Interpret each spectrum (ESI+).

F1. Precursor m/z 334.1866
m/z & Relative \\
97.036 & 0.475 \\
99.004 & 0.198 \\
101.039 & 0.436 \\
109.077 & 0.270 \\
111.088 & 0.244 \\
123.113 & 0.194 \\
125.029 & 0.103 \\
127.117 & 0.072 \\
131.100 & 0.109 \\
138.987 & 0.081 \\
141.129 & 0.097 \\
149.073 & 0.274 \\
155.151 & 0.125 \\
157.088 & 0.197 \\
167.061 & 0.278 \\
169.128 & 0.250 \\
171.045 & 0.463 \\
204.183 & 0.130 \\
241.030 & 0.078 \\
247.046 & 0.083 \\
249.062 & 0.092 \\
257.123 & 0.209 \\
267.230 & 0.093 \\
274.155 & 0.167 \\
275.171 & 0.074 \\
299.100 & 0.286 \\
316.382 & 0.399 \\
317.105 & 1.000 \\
Low-mass fragments fit 109.077 C6H9N2+, 101.039 C8H5+. Formula: undetermined. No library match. Observed at 0.7 min.

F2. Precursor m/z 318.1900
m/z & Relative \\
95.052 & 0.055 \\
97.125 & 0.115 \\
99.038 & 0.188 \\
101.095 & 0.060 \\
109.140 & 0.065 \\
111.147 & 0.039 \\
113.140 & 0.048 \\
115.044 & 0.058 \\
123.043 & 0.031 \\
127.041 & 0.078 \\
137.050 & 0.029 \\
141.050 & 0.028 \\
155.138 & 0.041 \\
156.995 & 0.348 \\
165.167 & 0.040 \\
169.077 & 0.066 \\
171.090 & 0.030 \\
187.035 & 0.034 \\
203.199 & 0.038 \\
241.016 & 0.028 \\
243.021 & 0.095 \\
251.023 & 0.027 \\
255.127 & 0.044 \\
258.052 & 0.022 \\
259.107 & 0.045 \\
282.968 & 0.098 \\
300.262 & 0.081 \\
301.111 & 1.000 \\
Composition C15H28NO6+; not identified further. This scan alone may not settle the call. Much of the strong signal is not assigned to this ion. Observed at 0.7 min.

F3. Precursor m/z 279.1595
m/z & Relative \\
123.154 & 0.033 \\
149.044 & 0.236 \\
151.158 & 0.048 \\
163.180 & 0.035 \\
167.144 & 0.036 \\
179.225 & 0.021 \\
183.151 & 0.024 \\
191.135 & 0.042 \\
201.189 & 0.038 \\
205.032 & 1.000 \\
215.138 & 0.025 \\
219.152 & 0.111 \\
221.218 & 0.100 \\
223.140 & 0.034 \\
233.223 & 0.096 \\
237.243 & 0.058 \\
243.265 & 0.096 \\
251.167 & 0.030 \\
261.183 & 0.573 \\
Composition C16H23O4+; not identified further. This scan alone may not settle the call. Much of the strong signal is not assigned to this ion. Observed at 0.8 min.

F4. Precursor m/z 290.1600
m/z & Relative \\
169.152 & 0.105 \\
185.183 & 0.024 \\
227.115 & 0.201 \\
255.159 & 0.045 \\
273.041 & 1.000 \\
Composition C13H24NO6+; not identified further. This scan alone may not settle the call. Much of the strong signal is not assigned to this ion. Observed at 0.8 min.

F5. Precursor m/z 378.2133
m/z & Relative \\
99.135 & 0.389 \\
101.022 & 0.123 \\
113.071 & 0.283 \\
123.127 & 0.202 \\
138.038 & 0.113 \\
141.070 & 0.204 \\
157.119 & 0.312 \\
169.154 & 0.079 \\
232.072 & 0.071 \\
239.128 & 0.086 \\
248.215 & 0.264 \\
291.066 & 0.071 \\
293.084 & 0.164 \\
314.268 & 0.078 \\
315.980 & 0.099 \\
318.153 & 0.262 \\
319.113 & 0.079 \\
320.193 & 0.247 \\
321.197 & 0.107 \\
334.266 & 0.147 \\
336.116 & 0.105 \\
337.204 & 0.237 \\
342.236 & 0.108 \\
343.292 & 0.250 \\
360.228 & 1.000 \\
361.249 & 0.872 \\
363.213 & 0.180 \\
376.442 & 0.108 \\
Ion formula probably C17H32NO8+. This scan alone may not settle the call. Much of the strong signal is not assigned to this ion. Observed at 1.1 min.

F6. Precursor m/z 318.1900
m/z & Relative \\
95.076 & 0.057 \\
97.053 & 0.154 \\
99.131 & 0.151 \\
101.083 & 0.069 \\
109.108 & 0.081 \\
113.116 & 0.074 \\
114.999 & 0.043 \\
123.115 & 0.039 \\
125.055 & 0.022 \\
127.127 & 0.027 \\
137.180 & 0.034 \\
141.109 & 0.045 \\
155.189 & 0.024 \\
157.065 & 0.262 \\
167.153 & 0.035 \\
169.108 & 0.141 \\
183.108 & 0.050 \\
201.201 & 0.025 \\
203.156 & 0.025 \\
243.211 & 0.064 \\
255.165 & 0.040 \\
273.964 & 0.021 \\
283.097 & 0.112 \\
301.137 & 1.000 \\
Composition C15H28NO6+; not identified further. This scan alone may not settle the call. Much of the strong signal is not assigned to this ion. Observed at 1.3 min.

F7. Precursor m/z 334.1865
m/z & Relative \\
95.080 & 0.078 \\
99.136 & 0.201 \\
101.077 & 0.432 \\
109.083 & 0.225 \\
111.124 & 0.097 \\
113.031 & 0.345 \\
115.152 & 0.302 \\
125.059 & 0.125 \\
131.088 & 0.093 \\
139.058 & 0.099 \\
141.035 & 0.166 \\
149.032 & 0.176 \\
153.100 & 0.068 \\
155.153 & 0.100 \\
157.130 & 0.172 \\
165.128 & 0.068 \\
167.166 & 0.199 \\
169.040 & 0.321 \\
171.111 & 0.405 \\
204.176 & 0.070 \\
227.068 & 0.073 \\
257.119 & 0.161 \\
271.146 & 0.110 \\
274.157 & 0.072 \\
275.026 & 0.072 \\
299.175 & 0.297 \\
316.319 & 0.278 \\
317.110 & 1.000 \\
Low-mass fragments fit 165.128 C11H17O+. Formula: undetermined. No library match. Observed at 1.5 min.

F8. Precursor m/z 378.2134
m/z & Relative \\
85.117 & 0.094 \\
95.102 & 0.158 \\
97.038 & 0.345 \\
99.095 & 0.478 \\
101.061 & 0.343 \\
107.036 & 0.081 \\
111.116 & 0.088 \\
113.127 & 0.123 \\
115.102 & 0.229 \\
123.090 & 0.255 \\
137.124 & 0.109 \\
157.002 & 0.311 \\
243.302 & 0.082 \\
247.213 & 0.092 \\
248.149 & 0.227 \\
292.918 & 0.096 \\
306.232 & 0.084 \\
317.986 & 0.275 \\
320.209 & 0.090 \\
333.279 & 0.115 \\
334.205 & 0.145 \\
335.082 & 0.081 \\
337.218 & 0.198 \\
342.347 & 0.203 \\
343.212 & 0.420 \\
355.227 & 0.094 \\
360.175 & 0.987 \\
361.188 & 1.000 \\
Ion formula probably C18H28N5O4+. This scan alone may not settle the call. Observed at 1.7 min.

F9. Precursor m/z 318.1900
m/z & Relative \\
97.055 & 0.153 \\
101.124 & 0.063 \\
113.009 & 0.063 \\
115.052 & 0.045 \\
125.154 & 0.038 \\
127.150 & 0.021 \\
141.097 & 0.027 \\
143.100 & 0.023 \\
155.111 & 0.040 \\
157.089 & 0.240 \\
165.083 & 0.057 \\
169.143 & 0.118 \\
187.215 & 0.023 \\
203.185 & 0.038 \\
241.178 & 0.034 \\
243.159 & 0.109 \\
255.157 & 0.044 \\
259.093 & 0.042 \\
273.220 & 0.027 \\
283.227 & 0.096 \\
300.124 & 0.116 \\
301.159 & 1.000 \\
Composition C15H28NO6+; not identified further. This scan alone may not settle the call. Observed at 2.0 min.

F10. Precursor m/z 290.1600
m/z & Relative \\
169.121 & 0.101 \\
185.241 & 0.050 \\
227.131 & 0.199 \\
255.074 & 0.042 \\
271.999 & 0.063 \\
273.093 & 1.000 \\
Composition C13H24NO6+; not identified further. This scan alone may not settle the call. Much of the strong signal is not assigned to this ion. Observed at 2.1 min.

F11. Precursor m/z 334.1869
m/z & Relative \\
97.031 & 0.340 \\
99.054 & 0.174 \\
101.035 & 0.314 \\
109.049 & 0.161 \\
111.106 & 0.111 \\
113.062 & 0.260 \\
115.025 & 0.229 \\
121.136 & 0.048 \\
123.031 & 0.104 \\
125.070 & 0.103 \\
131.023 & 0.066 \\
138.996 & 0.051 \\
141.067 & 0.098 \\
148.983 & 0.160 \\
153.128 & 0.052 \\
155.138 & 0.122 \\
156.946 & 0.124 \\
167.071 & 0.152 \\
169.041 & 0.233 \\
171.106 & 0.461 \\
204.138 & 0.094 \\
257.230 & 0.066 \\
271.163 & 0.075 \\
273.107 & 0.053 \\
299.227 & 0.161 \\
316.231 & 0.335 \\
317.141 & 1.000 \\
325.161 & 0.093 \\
Composition C15H28NO7+; not identified further. This scan alone may not settle the call. Much of the strong signal is not assigned to this ion. Observed at 2.1 min.

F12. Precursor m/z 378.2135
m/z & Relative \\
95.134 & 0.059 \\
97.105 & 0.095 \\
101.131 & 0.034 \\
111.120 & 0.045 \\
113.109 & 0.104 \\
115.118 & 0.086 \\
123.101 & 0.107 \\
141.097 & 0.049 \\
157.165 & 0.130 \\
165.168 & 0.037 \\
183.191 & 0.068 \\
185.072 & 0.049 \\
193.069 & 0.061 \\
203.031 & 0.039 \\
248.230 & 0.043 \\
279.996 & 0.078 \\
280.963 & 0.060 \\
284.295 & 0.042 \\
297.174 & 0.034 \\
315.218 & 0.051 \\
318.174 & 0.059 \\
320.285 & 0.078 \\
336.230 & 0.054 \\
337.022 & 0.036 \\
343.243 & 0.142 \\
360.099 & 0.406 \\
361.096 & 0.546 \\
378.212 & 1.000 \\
Ion formula probably C17H32NO8+. This scan alone may not settle the call. Much of the strong signal is not assigned to this ion. Observed at 2.2 min.

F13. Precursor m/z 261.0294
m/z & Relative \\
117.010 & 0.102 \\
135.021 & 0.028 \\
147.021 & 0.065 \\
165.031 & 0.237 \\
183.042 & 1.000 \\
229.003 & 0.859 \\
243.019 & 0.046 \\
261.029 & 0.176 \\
Reads as metal adduct ion. Observed at 2.3 min.

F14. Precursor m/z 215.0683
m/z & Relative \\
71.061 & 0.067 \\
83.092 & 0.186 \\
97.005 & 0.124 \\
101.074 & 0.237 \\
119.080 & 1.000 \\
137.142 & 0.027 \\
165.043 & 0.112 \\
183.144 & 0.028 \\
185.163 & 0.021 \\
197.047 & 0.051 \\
Ion formula probably C11H12NaO3+. This scan alone may not settle the call. Much of the strong signal is not assigned to this ion. Observed at 2.3 min.

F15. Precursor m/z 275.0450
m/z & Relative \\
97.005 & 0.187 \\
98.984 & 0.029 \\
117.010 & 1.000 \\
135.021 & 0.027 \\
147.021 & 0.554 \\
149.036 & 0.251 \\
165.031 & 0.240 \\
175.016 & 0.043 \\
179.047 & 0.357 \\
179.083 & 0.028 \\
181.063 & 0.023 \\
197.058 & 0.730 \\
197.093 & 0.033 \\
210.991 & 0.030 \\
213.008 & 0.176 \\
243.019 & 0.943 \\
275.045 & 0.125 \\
Probably not a sample metabolite as such: calcium adduct ion, CaC10H14NO4Na+. Observed at 2.4 min.

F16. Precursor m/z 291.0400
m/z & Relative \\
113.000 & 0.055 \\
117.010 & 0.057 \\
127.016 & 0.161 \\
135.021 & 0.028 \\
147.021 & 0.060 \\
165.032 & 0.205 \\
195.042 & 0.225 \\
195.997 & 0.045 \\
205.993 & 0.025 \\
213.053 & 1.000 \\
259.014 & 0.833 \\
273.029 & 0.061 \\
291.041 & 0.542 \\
Reads as metal adduct ion. Observed at 2.4 min.

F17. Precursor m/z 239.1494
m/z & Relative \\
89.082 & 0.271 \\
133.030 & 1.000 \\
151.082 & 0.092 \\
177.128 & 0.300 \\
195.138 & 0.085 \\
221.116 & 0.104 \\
Composition C10H23O6+; not identified further. This scan alone may not settle the call. Much of the strong signal is not assigned to this ion. Observed at 2.4 min.

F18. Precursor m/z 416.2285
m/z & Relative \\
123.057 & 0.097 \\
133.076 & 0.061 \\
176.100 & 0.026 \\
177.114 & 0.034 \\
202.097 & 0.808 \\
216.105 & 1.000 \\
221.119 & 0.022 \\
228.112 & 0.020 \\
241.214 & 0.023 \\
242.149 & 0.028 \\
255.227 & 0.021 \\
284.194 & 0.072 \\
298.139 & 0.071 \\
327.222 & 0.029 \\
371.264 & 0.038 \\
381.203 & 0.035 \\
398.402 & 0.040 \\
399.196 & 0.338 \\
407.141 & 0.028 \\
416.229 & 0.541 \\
Composition C20H34NO8+; not identified further. This scan alone may not settle the call. Observed at 2.4 min.

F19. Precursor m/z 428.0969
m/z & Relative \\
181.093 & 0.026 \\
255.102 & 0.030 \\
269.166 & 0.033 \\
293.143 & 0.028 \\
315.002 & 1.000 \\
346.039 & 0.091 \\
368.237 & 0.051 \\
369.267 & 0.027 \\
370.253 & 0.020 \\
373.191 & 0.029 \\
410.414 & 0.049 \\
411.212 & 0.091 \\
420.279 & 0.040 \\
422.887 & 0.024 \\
Ion formula probably C21H23BrN3O2+. This scan alone may not settle the call. Observed at 2.5 min.
Fragment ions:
315.002 = C16H12BrO2+

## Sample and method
Sample origin: Homo sapiens
Acquired on: LTQ Velos ETD
Clinical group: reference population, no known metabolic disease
Method: LC-MS/MS lipidomics, positive mode
Material: cerebrospinal fluid
Dataset: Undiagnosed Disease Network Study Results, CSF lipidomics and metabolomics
